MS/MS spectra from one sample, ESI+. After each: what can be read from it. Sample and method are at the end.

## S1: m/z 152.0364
42.0338: 29 = C2H4N+
44.0495: 6 = C2H6N+
51.9394: 6
56.0496: 12 = C3H6N+
70.0651: 100 = C4H8N+
73.9546: 5
82.9751: 5
115.1572: 6
152.0376: 97 = C4H10NO3S+ (precursor)
What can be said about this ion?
Ion C4H10NO3S+, likely [M+H]+ of C4H9NO3S; structure open. (p = 0.84). Retention 585 s. Energy setting: 50.

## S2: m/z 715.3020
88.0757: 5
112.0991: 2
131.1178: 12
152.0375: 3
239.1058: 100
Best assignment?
By mass alone: 131.1178 C6H15N2O+, 88.0757 C4H10NO+. No formula scored well. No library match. Retention 587 s. Energy setting: 50.

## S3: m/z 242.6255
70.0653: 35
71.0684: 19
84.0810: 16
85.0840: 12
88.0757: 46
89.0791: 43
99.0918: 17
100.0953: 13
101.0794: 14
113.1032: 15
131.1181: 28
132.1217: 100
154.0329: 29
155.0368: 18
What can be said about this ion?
No formula scored well. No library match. Retention 587 s. Energy setting: 50.

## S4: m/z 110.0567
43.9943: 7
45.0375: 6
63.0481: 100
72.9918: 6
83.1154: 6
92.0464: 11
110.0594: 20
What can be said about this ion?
Losses from the precursor: H2O to 92.0464. No formula scored well. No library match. Retention 617 s. Energy setting: 50.

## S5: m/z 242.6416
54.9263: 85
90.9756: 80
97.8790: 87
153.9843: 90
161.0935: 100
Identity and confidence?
Likely inorganic or metal-containing ion. (p = 0.65). Retention 767 s. Energy setting: 50.

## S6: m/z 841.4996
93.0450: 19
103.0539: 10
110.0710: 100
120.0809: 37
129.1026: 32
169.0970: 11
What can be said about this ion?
By mass alone: 169.0970 C8H13N2O2+, 120.0809 C8H10N+, 110.0710 C5H8N3+, 103.0539 C8H7+, 93.0450 C5H5N2+. No formula scored well. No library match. The spectrum may be mixed. Retention 789 s. Energy setting: 50.

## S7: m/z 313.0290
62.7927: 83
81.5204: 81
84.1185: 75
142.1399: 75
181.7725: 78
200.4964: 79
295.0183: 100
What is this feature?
Best ion formula, uncertain: C7H15NaO10P+. Some main peaks are unassigned, so the spectrum may be mixed. Retention 816 s. Energy setting: 50.

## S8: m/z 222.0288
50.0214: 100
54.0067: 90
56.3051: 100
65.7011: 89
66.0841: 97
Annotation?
Ion formula C5H14KNO4P+; adduct and structure open. This ion alone may not settle the call. Some main peaks are unassigned, so the spectrum may be mixed. Retention 834 s. Energy setting: 50.

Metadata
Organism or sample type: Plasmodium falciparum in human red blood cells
Acquired on: Thermo Orbitrap Exploris 240
Run details: time: 12 h; dose: 41 µM; material: red blood cells; health: infected; strain: PfD7-GFP; chromatography: HILIC; Atlantis Premier BEH Z-HILIC (100 x 2.1mm, 1.7um)
Dataset: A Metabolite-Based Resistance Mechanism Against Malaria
